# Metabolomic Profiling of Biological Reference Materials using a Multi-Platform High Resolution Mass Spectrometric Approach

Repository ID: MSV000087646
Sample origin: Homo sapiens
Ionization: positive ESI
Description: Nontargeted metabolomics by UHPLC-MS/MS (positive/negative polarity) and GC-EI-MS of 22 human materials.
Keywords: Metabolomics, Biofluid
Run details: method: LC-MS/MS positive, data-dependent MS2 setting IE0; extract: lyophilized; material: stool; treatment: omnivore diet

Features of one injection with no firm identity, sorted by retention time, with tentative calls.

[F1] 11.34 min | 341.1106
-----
(57.0703,73) (C4H9+)
(59.9168,60)
(206.0423,95) (C8H9NNaO4+)
(217.0705,1000) (C10H12NNaO3+•)
(224.0925,243) (C12H13N2NaO+•)
(279.1107,230) (C15H16N2NaO2+ (CH2O3 lost))
(297.1198,381) (C15H18N2NaO3+ (CO2 lost))
(323.0993,375) (C16H16N2NaO4+ (H2O lost))
(324.0834,864) (C16H15NNaO5+ (NH3 lost))
(341.1090,842) (C16H18N2NaO5+ precursor)
-----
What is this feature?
Tentative composition C16H18N2NaO5+. This ion alone may not settle the call. Confidence 0.83.

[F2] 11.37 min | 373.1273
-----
(271.0953,27)
(281.0801,48) (C17H13O4+ (C3H8O3 lost))
(283.0960,15)
(285.1116,12)
(309.1120,11)
(313.1063,440) (C18H17O5+ (C2H4O2 lost))
(341.1464,16)
(355.1168,1000) (C20H19O6+ (H2O lost))
(373.1270,33) (C20H21O7+ precursor)
-----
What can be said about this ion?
C20H21O7+; most likely C20H20O7 as [M+H]+. No structure assigned. Confidence 0.88.

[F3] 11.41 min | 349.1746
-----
(83.0851,86) (C6H11+)
(126.0916,83) (C7H12NO+)
(133.1009,660) (C10H13+)
(136.0749,65) (C8H10NO+)
(220.2061,65)
(224.0910,1000) (C11H14NO4+)
(299.1254,205)
-----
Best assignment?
Tentative composition C18H25N2O5+. This scan alone may not settle the call. Confidence 0.67.

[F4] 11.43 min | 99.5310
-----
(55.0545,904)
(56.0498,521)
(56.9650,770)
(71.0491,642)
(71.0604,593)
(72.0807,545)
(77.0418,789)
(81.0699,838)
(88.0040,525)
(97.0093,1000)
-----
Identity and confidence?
Formula: undetermined. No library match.

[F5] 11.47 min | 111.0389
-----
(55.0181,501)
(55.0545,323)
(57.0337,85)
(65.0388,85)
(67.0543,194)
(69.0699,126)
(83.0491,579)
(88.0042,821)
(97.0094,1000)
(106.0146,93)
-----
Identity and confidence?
Formula: undetermined. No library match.

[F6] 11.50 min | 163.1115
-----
(79.0544,83) (C6H7+ (C5H8O lost))
(81.0698,80) (C6H9+ (C5H6O lost))
(93.0697,139) (C7H9+ (C4H6O lost))
(107.0852,73) (C8H11+ (C3H4O lost))
(119.0854,82) (C9H11+ (C2H4O lost))
(121.1009,102) (C9H13+ (C2H2O lost))
(135.1167,137) (C10H15+ (CO lost))
(139.9819,153)
(145.1011,152) (C11H13+ (H2O lost))
(163.1115,1000) (C11H15O+ precursor)
-----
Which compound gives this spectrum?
Ion formula C11H15O+; adduct and structure open. Confidence 1.00.

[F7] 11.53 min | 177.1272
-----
(59.0494,212) (C3H7O+)
(91.0544,23) (C7H7+ (C5H10O lost))
(117.0695,34) (C9H9+ (C3H8O lost))
(119.0856,31) (C9H11+ (C3H6O lost))
(121.1013,22) (C9H13+ (C3H4O lost))
(131.0685,67)
(131.0853,44) (C10H11+ (C2H6O lost))
(149.0958,50) (C10H13O+ (C2H4 lost))
(159.1167,101) (C12H15+ (H2O lost))
(177.1272,1000) (C12H17O+ precursor)
-----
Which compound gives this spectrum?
C12H17O+; most likely C12H16O as [M+H]+. No structure assigned. Confidence 0.82.

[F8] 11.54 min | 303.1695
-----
(83.0854,171) (C6H11+)
(108.0807,218) (C7H10N+)
(126.0912,588) (C7H12NO+)
(136.0755,177) (C8H10NO+)
(150.0911,1000) (C9H12NO+)
(178.0860,788) (C10H12NO2+)
(257.1275,354) (C15H17N2O2+ (C2H6O lost))
(275.1747,451) (C16H23N2O2+ (CO lost))
(285.1231,525)
(303.1700,170) (C17H23N2O3+ precursor)
-----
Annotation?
Ion formula C17H23N2O3+; adduct and structure open. This scan alone may not settle the call. Confidence 0.96.

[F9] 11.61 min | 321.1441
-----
(126.0912,355) (C7H12NO+)
(150.0912,492) (C9H12NO+)
(168.1017,1000) (C9H14NO2+)
(178.0860,597) (C10H12NO2+)
(196.0965,326) (C10H14NO3+)
(258.1120,647) (C15H16NO3+ (CH5NO2 lost))
(275.1746,503)
(286.1068,272) (C16H16NO4+ (H2O + NH3 lost))
(303.1695,452)
(304.1173,782) (C16H18NO5+ (NH3 lost))
-----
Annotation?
Tentative composition C16H21N2O5+. This scan alone may not settle the call. Confidence 0.79.

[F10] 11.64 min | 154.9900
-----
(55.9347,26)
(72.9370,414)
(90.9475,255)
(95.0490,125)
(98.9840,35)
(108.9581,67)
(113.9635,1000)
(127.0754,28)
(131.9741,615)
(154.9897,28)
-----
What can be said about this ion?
Reads as inorganic or metal-containing ion. Confidence 0.80.

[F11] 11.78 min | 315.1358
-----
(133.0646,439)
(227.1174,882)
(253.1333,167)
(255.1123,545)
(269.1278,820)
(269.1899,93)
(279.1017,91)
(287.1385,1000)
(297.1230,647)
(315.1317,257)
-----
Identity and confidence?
Formula: undetermined. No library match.

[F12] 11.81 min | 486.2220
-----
(138.0909,234) (C8H12NO+)
(164.1066,170) (C10H14NO+)
(168.0650,332) (C8H10NO3+)
(182.0812,243) (C9H12NO3+)
(192.1016,1000) (C11H14NO2+)
(295.1292,249) (C14H19N2O5+)
(303.1696,281) (C17H23N2O3+)
(345.1432,457) (C18H21N2O5+)
(349.1388,889) (C17H21N2O6+)
(486.2209,578) (C25H32N3O7+ precursor)
-----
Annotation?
C25H32N3O7+; most likely C25H31N3O7 as [M+H]+. No structure assigned. Confidence 0.78.

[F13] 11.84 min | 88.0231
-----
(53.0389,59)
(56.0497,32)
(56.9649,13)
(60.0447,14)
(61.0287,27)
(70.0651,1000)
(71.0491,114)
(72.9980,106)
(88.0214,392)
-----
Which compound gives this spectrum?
Formula: undetermined. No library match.

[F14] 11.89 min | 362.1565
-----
(92.0810,18)
(148.0727,65) (C7H11NNaO+)
(151.8266,14)
(168.0938,14)
(205.0467,203) (C9H10NaO4+)
(237.0717,80)
(266.9598,17)
(330.1303,106) (C16H21NNaO5+ (CH4O lost))
(356.3312,15)
(362.1565,1000) (C17H25NNaO6+ precursor)
-----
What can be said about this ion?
C17H25NNaO6+; most likely C17H25NO6 as [M+Na]+. No structure assigned. Confidence 0.72.

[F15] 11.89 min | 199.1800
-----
(72.0445,35)
(74.0963,1000) (C4H12N+)
(79.0029,25)
(100.0755,323) (C5H10NO+ (C6H13N lost))
(101.9030,29)
(105.0012,25)
(128.8996,37)
(158.0015,32)
(176.0117,28)
(199.1801,733) (C11H23N2O+ precursor)
-----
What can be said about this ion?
C11H23N2O+; most likely C11H22N2O as [M+H]+. No structure assigned. Confidence 0.81.
Ranked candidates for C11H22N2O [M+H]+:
- 3-cyclohexyl-1,1-diethylurea, CCN(CC)C(=O)NC1CCCCC1, p=0.20
- something else, p=0.80

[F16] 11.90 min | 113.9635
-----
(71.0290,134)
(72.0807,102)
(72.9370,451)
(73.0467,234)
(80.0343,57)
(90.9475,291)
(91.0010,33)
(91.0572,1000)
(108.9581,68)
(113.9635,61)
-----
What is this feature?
Reads as iron adduct ion (FeC2H4NO+). This scan alone may not settle the call. Confidence 0.95.

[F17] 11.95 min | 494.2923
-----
(54.9208,18)
(396.3252,227) (C27H42NO+ (H2O4S lost))
(414.3358,1000) (C27H44NO2+ (SO3 lost))
(494.2928,333) (C27H44NO5S+ precursor)
-----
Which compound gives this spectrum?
C27H44NO5S+; most likely C27H43NO5S as [M+H]+. No structure assigned. Confidence 0.76.
Ranked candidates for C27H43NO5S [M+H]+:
- CC1CCC2C(C)C3CCC4C(CC5C4CC(=O)C4CC(OS(=O)(=O)O)CCC45C)C3CN2C1 (in silico), p=0.10
- CC1CCC2C(C)C3CCC4C(CC5C4CC(OS(=O)(=O)O)C4CC(=O)CCC45C)C3CN2C1 (in silico), p=0.03
- something else, p=0.87

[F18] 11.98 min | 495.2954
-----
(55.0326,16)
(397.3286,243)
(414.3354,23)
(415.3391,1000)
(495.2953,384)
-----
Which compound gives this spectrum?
Tentative composition C27H44NO5S+. The selected precursor is its M+1 isotope peak.

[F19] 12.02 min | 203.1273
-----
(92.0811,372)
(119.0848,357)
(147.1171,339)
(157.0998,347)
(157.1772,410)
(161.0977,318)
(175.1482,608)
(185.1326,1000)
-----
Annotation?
Tentative composition C10H19O4+. This scan alone may not settle the call.

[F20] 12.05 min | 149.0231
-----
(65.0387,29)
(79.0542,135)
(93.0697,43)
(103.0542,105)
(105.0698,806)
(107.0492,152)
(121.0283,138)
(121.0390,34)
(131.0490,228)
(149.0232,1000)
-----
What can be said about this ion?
Ion formula C8H5O3+; adduct and structure open. This scan alone may not settle the call.

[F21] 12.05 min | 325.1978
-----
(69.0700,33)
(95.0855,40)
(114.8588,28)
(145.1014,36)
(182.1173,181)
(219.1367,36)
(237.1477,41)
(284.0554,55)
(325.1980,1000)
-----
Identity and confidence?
Low-mass fragments fit 145.1014 C11H13+, 95.0855 C7H11+, 69.0700 C5H9+. Formula: undetermined. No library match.

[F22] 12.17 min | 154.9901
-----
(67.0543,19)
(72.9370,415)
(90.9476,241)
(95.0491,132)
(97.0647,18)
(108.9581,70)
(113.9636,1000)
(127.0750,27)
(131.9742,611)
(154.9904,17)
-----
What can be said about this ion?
Reads as inorganic or metal-containing ion. Confidence 0.80.

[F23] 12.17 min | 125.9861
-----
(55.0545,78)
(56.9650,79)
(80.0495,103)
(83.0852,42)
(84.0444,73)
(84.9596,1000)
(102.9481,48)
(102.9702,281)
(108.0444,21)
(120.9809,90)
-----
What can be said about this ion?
Reads as calcium adduct ion (CaC3H4NO2+). Confidence 0.65.

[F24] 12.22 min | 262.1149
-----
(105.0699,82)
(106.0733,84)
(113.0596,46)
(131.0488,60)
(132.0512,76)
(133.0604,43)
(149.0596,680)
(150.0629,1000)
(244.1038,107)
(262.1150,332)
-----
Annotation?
Tentative composition C15H17O4+. The selected precursor is its M+1 isotope peak.

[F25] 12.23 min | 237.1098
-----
(69.0700,53) (C5H9+)
(81.0700,55) (C6H9+)
(95.0850,88) (C7H11+)
(109.1015,46) (C8H13+)
(123.0445,51) (C7H7O2+)
(125.0596,1000) (C7H9O2+)
(143.0703,118) (C7H11O3+ (C4H7NaO lost))
(219.1000,185)
(219.1369,83)
(237.1100,723) (C11H18NaO4+ precursor)
-----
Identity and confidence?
C11H18NaO4+; most likely C11H18O4 as [M+Na]+. No structure assigned. This scan alone may not settle the call. Confidence 0.90.

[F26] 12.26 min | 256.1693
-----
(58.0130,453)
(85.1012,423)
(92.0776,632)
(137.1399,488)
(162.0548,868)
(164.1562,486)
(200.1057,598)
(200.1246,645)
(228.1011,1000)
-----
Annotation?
Tentative composition C17H22NO+. This scan alone may not settle the call.

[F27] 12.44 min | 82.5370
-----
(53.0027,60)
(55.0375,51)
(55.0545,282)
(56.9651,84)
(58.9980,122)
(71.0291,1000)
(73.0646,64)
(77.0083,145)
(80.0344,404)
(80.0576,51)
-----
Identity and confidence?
Formula: undetermined. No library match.

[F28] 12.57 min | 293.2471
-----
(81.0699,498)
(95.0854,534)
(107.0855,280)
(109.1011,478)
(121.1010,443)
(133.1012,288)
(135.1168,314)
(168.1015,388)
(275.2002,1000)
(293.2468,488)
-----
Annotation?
Low-mass fragments fit 135.1168 C10H15+, 133.1012 C10H13+, 121.1010 C9H13+, 109.1011 C8H13+, 107.0855 C8H11+, 95.0854 C7H11+, 81.0699 C6H9+. Formula: undetermined. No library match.

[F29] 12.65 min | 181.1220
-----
(93.0697,103) (C7H9+ (C4H8O2 lost))
(107.0854,443) (C8H11+ (C3H6O2 lost))
(116.9718,286)
(119.0853,80) (C9H11+ (C2H6O2 lost))
(121.1010,1000) (C9H13+ (C2H4O2 lost))
(135.1167,170) (C10H15+ (CH2O2 lost))
(139.9878,125)
(145.1013,69) (C11H13+ (2 H2O lost))
(163.1117,444) (C11H15O+ (H2O lost))
(181.1220,315) (C11H17O2+ precursor)
-----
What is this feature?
C11H17O2+; most likely C11H16O2 as [M+H]+. No structure assigned. Confidence 0.88.

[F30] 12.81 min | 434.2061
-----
(85.1008,37)
(144.0442,1000) (C9H6NO+)
(148.0756,86) (C9H10NO+)
(166.0860,145) (C9H12NO2+)
(273.1588,140) (C16H21N2O2+)
(291.1707,148) (C16H23N2O3+)
(309.1227,200) (C18H17N2O3+)
(317.1504,54) (C17H21N2O4+)
(402.1809,48) (C24H24N3O3+ (CH4O lost))
(434.2021,153) (C25H28N3O4+ precursor)
-----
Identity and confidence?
C25H28N3O4+; most likely C25H27N3O4 as [M+H]+. No structure assigned. Confidence 0.77.

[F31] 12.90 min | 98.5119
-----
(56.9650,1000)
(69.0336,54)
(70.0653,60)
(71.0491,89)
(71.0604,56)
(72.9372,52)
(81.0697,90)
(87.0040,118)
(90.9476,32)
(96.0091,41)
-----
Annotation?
Formula: undetermined. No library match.

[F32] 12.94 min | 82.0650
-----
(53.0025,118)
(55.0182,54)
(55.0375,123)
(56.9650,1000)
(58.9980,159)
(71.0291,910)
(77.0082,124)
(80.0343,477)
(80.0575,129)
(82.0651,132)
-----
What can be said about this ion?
Tentative composition C5H8N+. This spectrum alone may not be enough to confirm it. Much of the strong signal is not assigned to this ion.

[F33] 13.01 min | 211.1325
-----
(81.0697,125) (C6H9+)
(105.0698,270) (C8H9+)
(107.0855,266) (C8H11+)
(137.0958,415) (C9H13O+ (C3H6O2 lost))
(147.1167,370) (C11H15+ (CH2O2 + H2O lost))
(165.0548,509)
(165.1272,1000) (C11H17O+ (CH2O2 lost))
(193.0495,143)
(193.1219,472) (C12H17O2+ (H2O lost))
(211.1316,683) (C12H19O3+ precursor)
-----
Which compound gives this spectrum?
C12H19O3+; most likely C12H18O3 as [M+H]+. No structure assigned. Confidence 0.89.

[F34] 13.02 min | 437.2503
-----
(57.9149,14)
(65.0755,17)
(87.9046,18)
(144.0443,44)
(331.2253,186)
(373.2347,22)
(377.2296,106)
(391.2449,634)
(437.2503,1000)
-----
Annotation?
Losses from the precursor: CH2O2 to 391.2449, C2H4O2 to 377.2296. Tentative formulas, best first: C22H38NaO7+ (score 0.74, explains 74%). If right, neutral C22H38O7, [M+Na]+. If C22H38NaO7+: peaks explained: 391.2449 C21H36NaO5+, 377.2296 C20H34NaO5+, 331.2253 C21H31O3+. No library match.
